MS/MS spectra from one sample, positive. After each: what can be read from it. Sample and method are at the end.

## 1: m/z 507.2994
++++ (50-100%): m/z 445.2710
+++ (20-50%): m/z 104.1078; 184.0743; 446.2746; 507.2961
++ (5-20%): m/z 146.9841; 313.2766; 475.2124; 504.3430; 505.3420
By mass alone: 104.1078 C5H14NO+. It comes off at 6.5 min.

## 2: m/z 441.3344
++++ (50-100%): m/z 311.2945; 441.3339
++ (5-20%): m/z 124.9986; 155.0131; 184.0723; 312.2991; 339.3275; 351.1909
Candidate ion formulas, none certain: C24H45N2O5+ 0.10. It comes off at 8.2 min.

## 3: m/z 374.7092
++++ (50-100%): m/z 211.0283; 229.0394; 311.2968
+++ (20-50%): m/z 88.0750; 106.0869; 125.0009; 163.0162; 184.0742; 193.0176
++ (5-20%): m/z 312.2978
By mass alone: 106.0869 C4H12NO2+. It comes off at 7.3 min.

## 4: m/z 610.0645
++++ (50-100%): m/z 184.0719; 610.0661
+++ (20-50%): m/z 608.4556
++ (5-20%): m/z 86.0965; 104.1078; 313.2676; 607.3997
By mass alone: 104.1078 C5H14NO+, 86.0965 C5H12N+. It comes off at 9.6 min.

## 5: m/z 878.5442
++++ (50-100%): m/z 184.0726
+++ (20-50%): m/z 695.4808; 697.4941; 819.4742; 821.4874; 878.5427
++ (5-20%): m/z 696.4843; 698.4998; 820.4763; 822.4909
Mass differences fit C3H9N to 819.4742. It comes off at 8.9 min.

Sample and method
Organism: Mus musculus
Acquired on: impact
Preparation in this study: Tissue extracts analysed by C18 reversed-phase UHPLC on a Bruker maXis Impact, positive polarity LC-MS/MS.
Method: C18 RP-UHPLC positive maXis Impact
Treatment: GBS colonization
Material: uterus
Keywords: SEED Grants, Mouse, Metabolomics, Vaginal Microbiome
